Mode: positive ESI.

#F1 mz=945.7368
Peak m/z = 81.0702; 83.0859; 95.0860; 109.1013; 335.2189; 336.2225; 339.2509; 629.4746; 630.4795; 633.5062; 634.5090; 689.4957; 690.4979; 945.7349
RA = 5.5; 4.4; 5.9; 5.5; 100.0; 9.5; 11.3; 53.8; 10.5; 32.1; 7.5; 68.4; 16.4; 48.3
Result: By mass alone: 109.1013 C8H13+, 95.0860 C7H11+, 81.0702 C6H9+. No formula scored well. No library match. tR 589 s.

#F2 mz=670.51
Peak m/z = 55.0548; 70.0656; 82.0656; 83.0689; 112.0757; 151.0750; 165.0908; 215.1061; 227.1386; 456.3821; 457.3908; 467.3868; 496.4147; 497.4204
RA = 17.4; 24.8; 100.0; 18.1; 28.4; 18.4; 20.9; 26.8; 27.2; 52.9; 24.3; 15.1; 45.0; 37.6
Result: By mass alone: 82.0656 C5H8N+, 70.0656 C4H8N+, 55.0548 C4H7+. No formula scored well. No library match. tR 586 s.

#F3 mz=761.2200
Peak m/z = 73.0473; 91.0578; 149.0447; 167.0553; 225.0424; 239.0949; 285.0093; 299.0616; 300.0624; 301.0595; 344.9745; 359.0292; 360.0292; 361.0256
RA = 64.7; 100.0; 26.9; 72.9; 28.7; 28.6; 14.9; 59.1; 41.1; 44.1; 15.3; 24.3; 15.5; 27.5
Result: No formula scored well. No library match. tR 616 s.

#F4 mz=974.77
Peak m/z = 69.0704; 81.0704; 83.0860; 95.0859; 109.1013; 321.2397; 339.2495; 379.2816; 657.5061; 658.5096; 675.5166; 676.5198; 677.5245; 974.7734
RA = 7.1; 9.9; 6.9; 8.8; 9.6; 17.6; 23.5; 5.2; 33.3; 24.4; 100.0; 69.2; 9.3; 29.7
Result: By mass alone: 109.1013 C8H13+, 95.0859 C7H11+, 83.0860 C6H11+, 81.0704 C6H9+, 69.0704 C5H9+. No formula scored well. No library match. tR 608 s.

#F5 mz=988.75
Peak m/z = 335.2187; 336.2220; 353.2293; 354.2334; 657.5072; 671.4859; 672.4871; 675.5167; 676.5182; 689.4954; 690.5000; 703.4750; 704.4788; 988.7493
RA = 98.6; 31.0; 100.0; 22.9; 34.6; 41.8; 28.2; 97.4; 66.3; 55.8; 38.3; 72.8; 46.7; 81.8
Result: No formula scored well. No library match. tR 585 s.

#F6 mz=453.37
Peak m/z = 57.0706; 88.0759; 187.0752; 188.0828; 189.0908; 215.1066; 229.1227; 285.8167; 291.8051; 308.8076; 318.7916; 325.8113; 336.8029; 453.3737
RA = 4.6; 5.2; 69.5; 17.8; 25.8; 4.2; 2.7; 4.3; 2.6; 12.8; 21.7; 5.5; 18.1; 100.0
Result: By mass alone: 88.0759 C4H10NO+, 57.0706 C4H9+. No formula scored well. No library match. tR 601 s.

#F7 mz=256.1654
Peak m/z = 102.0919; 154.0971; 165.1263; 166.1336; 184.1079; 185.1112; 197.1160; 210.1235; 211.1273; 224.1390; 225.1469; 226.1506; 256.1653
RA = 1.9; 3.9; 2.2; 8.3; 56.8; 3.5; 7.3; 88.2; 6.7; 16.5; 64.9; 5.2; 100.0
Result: By mass alone: 166.1336 C9H16N3+. No formula scored well. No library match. tR 599 s.

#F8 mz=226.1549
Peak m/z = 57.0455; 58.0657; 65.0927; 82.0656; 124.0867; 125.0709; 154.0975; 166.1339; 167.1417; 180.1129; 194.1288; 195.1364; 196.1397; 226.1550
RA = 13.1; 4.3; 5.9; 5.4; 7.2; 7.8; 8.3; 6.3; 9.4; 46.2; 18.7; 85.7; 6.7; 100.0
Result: By mass alone: 166.1339 C9H16N3+, 154.0975 C7H12N3O+, 124.0867 C6H10N3+, 82.0656 C5H8N+, 58.0657 C3H8N+, 57.0455 C2H5N2+. No formula scored well. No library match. tR 591 s.

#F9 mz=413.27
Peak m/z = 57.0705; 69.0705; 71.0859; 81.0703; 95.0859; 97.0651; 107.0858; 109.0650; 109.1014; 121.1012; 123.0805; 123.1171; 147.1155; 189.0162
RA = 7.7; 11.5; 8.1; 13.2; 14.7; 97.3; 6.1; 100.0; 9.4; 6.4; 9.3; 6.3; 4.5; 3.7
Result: By mass alone: 123.1171 C9H15+, 121.1012 C9H13+, 109.1014 C8H13+, 109.0650 C7H9O+, 107.0858 C8H11+, 97.0651 C6H9O+, 95.0859 C7H11+, 81.0703 C6H9+, 71.0859 C5H11+, 69.0705 C5H9+, 57.0705 C4H9+. No formula scored well. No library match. tR 601 s.

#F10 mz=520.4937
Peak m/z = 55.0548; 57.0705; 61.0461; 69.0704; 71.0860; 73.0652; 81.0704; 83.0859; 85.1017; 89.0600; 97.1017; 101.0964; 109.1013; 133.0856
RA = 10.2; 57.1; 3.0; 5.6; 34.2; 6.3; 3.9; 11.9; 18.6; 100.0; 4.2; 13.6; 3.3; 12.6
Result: By mass alone: 101.0964 C6H13O+, 89.0600 C4H9O2+, 85.1017 C6H13+, 83.0859 C6H11+, 73.0652 C4H9O+, 71.0860 C5H11+, 69.0704 C5H9+, 57.0705 C4H9+, 55.0548 C4H7+. No formula scored well. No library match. tR 583 s.

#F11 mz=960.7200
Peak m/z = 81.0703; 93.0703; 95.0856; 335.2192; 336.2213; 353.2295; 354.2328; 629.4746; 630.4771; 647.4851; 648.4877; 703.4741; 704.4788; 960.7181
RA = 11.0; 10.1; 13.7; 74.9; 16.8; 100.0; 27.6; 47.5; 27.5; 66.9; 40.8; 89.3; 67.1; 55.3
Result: By mass alone: 95.0856 C7H11+, 93.0703 C7H9+, 81.0703 C6H9+. No formula scored well. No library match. tR 592 s.

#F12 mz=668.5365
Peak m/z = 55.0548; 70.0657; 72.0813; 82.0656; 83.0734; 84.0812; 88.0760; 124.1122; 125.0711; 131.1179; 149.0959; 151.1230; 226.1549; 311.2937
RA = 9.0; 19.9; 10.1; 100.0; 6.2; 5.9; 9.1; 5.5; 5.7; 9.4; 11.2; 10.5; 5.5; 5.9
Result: By mass alone: 151.1230 C9H15N2+, 125.0711 C6H9N2O+, 124.1122 C8H14N+, 88.0760 C4H10NO+, 84.0812 C5H10N+, 82.0656 C5H8N+, 72.0813 C4H10N+, 70.0657 C4H8N+, 55.0548 C4H7+. No formula scored well. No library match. tR 585 s.

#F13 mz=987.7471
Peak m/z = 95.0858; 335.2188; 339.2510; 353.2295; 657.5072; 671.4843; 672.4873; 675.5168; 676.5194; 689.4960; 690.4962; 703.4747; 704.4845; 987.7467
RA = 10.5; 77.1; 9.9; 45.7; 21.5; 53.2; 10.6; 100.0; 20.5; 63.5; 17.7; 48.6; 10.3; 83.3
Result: By mass alone: 95.0858 C7H11+. No formula scored well. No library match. tR 583 s.

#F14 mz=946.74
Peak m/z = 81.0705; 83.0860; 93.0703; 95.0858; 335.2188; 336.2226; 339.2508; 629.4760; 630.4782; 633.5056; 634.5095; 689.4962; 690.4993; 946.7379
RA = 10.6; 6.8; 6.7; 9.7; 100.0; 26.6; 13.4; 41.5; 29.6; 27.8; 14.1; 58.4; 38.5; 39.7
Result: By mass alone: 95.0858 C7H11+, 93.0703 C7H9+, 83.0860 C6H11+, 81.0705 C6H9+. No formula scored well. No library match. tR 587 s.

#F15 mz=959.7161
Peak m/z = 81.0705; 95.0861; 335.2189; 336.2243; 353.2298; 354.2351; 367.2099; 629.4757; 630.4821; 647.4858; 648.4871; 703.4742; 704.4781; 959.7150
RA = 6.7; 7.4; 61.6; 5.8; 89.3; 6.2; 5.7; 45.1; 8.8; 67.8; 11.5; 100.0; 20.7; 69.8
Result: By mass alone: 95.0861 C7H11+, 81.0705 C6H9+. No formula scored well. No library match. tR 592 s.

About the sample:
Species: Euphorbiaceae
Acquired on: Q-Exactive Plus
Preparation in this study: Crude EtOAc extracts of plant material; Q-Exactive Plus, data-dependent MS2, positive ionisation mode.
Method: Q-Exactive Plus, ddMS2, positive mode
Extract: ethyl acetate
Material: plant crude extract
Setting: New Caledonia
Study: New Caledonian Euphorbiaceae part1
Accession: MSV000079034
